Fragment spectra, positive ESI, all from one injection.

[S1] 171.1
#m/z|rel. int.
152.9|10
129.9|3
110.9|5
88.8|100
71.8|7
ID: Best ion formula, uncertain: C9H19N2O+. The call may need more than this one scan. Eluted at 24.0 min. Energy setting: 35.

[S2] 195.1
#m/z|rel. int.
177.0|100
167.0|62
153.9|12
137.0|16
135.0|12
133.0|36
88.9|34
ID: Best ion formula, uncertain: C8H11N4O2+. The call may need more than this one scan. Eluted at 24.0 min. Energy setting: 35.

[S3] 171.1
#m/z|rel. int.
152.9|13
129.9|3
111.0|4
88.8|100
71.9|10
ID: Best ion formula, uncertain: C9H19N2O+. The call may need more than this one scan. Eluted at 24.1 min. Energy setting: 35.

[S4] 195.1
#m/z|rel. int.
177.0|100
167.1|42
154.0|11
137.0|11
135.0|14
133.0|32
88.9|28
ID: Best ion formula, uncertain: C8H11N4O2+. The call may need more than this one scan. Eluted at 24.1 min. Energy setting: 35.

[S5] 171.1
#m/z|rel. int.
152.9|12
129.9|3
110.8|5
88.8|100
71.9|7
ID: Best ion formula, uncertain: C9H19N2O+. The call may need more than this one scan. Eluted at 24.1 min. Energy setting: 35.

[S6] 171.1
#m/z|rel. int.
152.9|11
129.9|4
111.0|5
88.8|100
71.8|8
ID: Best ion formula, uncertain: C9H19N2O+. The call may need more than this one scan. Eluted at 24.1 min. Energy setting: 35.

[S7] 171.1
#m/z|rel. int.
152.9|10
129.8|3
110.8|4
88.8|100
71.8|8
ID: Best ion formula, uncertain: C9H19N2O+. The call may need more than this one scan. Eluted at 24.2 min. Energy setting: 35.

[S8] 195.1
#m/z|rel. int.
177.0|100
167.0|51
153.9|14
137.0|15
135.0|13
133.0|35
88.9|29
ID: Best ion formula, uncertain: C8H11N4O2+. The call may need more than this one scan. Eluted at 24.2 min. Energy setting: 35.

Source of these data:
Organism listed for the study: Solanum lycopersicum
MS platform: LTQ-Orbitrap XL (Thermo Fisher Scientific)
Sample metadata: isolate: KTP001; organism: Solanum lycopersicum; tissue: fruit
Data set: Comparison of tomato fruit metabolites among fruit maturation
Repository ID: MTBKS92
